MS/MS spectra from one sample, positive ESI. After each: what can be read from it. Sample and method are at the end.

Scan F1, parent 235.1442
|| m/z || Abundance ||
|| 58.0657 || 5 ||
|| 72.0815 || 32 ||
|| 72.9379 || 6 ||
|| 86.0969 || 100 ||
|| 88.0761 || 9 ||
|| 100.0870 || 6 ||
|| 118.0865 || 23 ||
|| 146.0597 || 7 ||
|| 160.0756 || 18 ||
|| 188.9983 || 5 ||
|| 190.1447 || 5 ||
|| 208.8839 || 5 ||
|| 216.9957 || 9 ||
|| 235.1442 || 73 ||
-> Fragments with one fitting formula: 100.0870 C4H10N3+, 88.0761 C4H10NO+, 86.0969 C5H12N+, 72.0815 C4H10N+, 58.0657 C3H8N+. Commonly read as 86.0969 (leucine or isoleucine immonium), though other structures fit. No confident formula. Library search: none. The spectrum may be mixed. tR 132 s. Energy setting: 40.

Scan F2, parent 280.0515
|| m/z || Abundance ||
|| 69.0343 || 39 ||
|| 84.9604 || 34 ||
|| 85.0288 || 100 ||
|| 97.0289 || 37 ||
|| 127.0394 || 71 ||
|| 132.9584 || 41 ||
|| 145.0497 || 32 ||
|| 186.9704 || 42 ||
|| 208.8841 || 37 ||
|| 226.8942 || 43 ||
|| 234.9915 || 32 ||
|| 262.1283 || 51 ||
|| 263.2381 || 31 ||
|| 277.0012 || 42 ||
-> Fragments with one fitting formula: 69.0343 C4H5O+. No confident formula. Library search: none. The spectrum may be mixed. tR 132 s. Energy setting: 40.

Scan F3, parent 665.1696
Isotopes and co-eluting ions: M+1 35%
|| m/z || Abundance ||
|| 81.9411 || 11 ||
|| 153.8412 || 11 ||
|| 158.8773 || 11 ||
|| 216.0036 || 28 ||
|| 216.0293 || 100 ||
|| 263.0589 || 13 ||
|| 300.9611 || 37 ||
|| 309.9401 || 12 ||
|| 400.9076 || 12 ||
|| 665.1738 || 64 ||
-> Best ion formula, uncertain: C25H38KO18+. Another ion of the same compound would help confirm this. tR 132 s. Energy setting: 40.

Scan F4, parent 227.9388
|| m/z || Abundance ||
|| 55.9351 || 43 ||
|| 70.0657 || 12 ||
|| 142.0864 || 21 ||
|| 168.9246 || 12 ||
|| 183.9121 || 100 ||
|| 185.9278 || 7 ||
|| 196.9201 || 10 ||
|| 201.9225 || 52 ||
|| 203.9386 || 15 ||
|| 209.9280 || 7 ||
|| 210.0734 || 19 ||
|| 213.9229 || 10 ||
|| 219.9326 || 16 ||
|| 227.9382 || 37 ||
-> Reads as inorganic or metal-containing ion. The spectrum may be mixed. tR 132 s. Energy setting: 40.

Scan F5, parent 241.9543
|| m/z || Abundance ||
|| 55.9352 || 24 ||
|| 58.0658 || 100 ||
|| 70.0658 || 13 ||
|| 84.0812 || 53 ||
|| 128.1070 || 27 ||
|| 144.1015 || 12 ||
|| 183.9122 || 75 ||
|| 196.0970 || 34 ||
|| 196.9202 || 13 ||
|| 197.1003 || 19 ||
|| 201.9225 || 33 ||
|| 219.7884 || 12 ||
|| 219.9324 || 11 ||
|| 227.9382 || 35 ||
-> Probably not a sample metabolite as such: iron adduct ion, FeC4H10O6S+. The spectrum may be mixed. tR 132 s. Energy setting: 40.

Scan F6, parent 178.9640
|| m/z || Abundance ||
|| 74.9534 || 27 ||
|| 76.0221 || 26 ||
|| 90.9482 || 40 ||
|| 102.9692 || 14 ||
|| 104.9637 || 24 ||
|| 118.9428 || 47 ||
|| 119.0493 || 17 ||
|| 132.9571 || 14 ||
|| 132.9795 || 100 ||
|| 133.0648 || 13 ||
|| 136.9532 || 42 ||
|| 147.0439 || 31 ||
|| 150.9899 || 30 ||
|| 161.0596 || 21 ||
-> Reads as inorganic or metal-containing ion. The spectrum may be mixed. tR 132 s. Energy setting: 40.

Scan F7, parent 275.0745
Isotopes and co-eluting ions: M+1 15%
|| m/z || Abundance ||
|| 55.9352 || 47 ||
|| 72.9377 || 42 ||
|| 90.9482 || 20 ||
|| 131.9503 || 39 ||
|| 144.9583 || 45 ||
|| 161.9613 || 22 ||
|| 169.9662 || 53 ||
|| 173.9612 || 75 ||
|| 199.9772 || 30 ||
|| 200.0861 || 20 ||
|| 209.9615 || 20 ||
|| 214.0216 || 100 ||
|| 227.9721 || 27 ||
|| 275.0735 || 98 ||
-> No confident formula. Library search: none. tR 132 s. Energy setting: 40.

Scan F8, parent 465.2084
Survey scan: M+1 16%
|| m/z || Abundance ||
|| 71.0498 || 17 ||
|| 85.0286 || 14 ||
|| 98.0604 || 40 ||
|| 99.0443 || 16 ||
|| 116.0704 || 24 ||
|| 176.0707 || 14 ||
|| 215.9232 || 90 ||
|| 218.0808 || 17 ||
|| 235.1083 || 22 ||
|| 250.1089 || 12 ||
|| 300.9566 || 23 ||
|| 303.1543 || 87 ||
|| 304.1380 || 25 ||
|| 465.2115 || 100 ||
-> Likely formula C19H32N2O11 ([M+H]+, ion C19H33N2O11+). A better scan would help confirm this. tR 132 s. Energy setting: 40.
Chance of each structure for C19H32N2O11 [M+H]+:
COC1=C(NC(CCC(N)=O)COC2OC(CO)C(O)C(O)C2O)CC(O)(CO)CC1=O: 17%
COC1=C(NC(CCC(N)=O)COC2C(CO)OC(O)C(O)C2O)CC(O)(CO)CC1=O: 3%
other: 80%

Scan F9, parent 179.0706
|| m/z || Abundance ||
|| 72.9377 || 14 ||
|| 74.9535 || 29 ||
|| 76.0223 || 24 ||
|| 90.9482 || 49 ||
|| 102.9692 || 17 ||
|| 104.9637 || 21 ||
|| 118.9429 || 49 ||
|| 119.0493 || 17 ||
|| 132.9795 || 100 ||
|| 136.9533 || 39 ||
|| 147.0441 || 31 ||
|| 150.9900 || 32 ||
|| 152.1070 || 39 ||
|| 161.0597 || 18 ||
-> Precursor loses CH4O to 147.0441. No confident formula. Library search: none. The spectrum may be mixed. tR 133 s. Energy setting: 40.

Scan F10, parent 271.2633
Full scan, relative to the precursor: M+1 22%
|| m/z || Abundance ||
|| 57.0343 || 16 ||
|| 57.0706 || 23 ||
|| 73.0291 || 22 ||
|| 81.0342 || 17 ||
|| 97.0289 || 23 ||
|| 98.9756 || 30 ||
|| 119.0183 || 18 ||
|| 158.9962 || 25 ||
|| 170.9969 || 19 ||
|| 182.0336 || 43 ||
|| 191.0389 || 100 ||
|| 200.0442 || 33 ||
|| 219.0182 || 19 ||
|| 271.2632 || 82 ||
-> Likely formula C17H34O2 ([M+H]+, ion C17H35O2+). Some main peaks are unassigned, so the spectrum may be mixed. tR 133 s. Energy setting: 40.

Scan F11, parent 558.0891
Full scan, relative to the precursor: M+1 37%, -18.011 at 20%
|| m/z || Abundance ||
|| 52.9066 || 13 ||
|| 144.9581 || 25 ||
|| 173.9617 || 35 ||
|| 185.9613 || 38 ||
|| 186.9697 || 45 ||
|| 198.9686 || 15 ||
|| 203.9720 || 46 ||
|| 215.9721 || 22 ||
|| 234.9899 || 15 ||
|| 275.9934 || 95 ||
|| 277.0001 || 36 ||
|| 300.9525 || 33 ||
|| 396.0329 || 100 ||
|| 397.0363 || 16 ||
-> Reads as inorganic or metal-containing ion. tR 133 s. Energy setting: 40.

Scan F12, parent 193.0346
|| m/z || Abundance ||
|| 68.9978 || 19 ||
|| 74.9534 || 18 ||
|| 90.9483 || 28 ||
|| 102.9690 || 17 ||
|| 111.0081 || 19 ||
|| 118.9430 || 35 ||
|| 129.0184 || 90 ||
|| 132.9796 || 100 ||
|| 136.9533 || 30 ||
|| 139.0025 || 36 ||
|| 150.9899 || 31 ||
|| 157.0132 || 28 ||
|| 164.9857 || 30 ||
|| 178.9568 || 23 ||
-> Precursor loses 3 H2O to 139.0025, CH2O2 + H2O to 129.0184. Composition C6H9O7+; not identified further. Some main peaks are unassigned, so the spectrum may be mixed. The spectrum may be mixed. tR 133 s. Energy setting: 40.

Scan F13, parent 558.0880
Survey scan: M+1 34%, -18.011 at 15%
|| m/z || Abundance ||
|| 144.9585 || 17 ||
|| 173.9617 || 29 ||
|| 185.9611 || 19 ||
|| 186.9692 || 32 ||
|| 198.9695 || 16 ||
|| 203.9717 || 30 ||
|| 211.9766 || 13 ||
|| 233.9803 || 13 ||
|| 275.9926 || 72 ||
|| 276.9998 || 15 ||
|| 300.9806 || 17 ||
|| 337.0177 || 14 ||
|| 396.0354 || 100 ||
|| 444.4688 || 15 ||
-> Reads as inorganic or metal-containing ion. tR 133 s. Energy setting: 40.

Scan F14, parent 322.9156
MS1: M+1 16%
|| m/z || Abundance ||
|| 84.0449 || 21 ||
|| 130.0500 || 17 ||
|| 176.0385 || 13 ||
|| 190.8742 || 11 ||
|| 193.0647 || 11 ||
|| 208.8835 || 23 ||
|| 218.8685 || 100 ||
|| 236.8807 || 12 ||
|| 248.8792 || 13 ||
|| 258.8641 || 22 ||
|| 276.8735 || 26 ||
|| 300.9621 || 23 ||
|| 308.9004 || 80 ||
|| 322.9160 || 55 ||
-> Reads as inorganic or metal-containing ion. tR 134 s. Energy setting: 40.

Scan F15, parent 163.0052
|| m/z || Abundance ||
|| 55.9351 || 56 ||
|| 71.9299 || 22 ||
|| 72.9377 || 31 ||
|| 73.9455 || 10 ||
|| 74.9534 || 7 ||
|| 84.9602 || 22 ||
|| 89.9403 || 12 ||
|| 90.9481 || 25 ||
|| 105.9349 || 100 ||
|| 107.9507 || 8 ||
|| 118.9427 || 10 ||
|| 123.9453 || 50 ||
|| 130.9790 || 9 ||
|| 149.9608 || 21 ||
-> Reads as inorganic or metal-containing ion. The spectrum may be mixed. tR 134 s. Energy setting: 40.

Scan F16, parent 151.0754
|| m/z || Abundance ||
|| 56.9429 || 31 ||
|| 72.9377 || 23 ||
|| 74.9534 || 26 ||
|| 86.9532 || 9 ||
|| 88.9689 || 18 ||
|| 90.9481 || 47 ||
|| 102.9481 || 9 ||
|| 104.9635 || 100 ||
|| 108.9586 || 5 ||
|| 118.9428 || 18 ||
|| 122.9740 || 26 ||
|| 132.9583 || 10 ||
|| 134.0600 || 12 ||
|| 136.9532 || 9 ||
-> Reads as inorganic or metal-containing ion. The spectrum may be mixed. tR 134 s. Energy setting: 40.

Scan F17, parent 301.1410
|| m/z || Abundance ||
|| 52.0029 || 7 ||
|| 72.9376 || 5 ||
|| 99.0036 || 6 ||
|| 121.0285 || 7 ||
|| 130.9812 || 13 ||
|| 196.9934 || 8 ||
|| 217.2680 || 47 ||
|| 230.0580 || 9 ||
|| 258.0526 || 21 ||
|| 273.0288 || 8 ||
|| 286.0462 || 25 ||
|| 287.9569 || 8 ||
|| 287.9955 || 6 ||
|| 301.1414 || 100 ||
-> Best ion formula, uncertain: C16H22NaO4+. Another ion of the same compound would help confirm this. The spectrum may be mixed. tR 134 s. Energy setting: 40.

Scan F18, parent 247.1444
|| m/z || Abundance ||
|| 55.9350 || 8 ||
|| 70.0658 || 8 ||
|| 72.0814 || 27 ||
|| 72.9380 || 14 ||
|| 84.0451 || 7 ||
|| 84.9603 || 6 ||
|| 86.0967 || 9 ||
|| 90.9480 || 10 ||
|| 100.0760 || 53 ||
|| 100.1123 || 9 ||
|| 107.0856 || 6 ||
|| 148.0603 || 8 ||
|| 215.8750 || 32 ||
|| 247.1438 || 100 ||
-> Fragments with one fitting formula: 107.0856 C8H11+, 100.1123 C6H14N+, 100.0760 C5H10NO+, 86.0967 C5H12N+, 84.0451 C4H6NO+, 72.0814 C4H10N+, 70.0658 C4H8N+. Commonly read as 86.0967 (leucine or isoleucine immonium), though other structures fit. No confident formula. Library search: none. The spectrum may be mixed. tR 134 s. Energy setting: 40.

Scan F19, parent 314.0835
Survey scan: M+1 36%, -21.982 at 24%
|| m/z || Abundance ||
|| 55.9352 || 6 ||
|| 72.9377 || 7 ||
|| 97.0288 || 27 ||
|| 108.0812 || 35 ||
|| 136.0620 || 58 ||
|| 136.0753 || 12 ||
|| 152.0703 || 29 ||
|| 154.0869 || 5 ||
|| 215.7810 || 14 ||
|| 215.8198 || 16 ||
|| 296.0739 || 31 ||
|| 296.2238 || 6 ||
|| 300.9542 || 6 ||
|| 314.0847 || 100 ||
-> Precursor loses H2O to 296.0739. Fragments with one fitting formula: 154.0869 C8H12NO2+, 108.0812 C7H10N+, 97.0288 C5H5O2+. No confident formula. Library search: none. tR 134 s. Energy setting: 40.

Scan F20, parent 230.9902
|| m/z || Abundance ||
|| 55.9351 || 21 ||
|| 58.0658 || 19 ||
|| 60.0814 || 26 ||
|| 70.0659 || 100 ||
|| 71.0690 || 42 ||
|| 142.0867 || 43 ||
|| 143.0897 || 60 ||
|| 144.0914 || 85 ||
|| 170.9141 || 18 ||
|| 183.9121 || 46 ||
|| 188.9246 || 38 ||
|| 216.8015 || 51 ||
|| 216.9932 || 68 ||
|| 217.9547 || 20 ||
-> No confident formula. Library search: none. The spectrum may be mixed. tR 134 s. Energy setting: 40.

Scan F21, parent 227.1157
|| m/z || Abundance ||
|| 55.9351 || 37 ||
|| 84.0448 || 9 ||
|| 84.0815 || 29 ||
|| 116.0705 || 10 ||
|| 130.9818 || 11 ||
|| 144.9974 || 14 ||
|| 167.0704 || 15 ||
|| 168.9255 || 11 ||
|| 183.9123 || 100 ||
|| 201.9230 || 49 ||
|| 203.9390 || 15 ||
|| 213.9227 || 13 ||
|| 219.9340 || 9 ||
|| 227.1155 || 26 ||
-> Composition C12H16N2NaO+; not identified further. Another ion of the same compound would help confirm this. Some main peaks are unassigned, so the spectrum may be mixed. The spectrum may be mixed. tR 135 s. Energy setting: 40.

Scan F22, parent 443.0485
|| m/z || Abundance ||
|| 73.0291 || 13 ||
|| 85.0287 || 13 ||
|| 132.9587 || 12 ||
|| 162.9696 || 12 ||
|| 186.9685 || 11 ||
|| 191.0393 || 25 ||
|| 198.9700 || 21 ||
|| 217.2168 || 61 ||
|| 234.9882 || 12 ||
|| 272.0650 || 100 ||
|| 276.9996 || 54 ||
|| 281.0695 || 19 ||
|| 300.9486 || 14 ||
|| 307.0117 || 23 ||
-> Fragments with one fitting formula: 85.0287 C4H5O2+, 73.0291 C3H5O2+. No confident formula. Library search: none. The spectrum may be mixed. tR 135 s. Energy setting: 40.

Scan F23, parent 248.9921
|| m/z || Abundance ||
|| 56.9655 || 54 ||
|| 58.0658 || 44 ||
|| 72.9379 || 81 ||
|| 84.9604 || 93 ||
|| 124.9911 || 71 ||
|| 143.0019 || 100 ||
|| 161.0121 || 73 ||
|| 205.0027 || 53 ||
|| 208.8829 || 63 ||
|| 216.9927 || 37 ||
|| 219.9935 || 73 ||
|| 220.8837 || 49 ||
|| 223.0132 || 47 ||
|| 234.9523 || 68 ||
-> Precursor loses CO2 to 205.0027. No confident formula. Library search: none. The spectrum may be mixed. tR 135 s. Energy setting: 40.

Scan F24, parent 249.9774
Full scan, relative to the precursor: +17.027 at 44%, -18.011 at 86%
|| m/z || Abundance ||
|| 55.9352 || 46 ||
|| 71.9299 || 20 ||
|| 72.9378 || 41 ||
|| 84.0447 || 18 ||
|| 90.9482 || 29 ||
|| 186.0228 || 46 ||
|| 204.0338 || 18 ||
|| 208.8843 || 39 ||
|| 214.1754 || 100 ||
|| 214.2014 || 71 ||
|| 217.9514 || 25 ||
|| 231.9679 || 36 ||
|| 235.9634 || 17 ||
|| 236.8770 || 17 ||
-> Reads as inorganic or metal-containing ion. tR 135 s. Energy setting: 40.

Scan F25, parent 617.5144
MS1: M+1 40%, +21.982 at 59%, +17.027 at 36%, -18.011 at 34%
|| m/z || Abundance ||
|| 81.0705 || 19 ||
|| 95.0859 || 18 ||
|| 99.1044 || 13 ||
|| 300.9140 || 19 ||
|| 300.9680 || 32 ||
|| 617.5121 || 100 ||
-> Fragment formulas: 95.0859 C7H11+, 81.0705 C6H9+. Best ion formula, uncertain: C39H69O5+. tR 135 s. Energy setting: 40.

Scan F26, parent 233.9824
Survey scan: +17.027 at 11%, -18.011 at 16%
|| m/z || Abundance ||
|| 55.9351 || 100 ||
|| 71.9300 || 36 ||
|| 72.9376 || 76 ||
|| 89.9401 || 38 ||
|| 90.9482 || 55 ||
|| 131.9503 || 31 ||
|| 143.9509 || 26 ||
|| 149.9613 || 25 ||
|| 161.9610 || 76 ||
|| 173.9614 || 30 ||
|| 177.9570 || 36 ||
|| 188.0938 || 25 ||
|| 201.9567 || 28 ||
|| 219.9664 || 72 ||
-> Reads as inorganic or metal-containing ion. tR 136 s. Energy setting: 40.

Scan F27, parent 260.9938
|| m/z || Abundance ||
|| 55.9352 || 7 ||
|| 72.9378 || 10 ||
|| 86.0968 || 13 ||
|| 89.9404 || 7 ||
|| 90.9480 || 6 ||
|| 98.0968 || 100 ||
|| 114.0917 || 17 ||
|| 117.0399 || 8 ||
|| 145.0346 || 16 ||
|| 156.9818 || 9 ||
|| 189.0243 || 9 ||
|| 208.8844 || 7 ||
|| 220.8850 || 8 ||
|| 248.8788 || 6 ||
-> Reads as inorganic or metal-containing ion. A better scan would help confirm this. The spectrum may be mixed. tR 136 s. Energy setting: 40.

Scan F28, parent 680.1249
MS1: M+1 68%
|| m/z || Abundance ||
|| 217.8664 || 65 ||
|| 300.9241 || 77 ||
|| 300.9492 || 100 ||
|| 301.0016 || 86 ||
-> Reads as inorganic or metal-containing ion. tR 136 s. Energy setting: 40.

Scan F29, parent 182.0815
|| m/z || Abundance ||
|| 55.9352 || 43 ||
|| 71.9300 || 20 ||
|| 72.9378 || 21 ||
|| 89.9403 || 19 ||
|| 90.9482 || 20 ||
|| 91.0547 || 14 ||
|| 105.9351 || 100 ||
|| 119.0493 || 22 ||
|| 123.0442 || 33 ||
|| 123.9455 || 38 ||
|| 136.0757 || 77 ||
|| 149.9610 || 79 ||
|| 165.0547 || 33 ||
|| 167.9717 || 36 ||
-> Precursor loses NH3 to 165.0547, CH2O2 to 136.0757. Assigned ions: 165.0547 C9H9O3+, 136.0757 C8H10NO+, 123.0442 C7H7O2+. Likely formula C9H11NO3 ([M+H]+, ion C9H12NO3+). Some main peaks are unassigned, so the spectrum may be mixed. The spectrum may be mixed. tR 136 s. Energy setting: 40.

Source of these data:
Organism: Triticum aestivum
Acquired on: Thermo Q Exactive HF-X Orbitrap
This injection: method: positive polarity, C18; strain: Zhengmai 7698; material: grain; extract: 80% methanol; chromatography: Reversed phase; Thermo Hypersil GOLD C18 (100 x 2.1mm, 1.9um); sample source: wheat grains
Project: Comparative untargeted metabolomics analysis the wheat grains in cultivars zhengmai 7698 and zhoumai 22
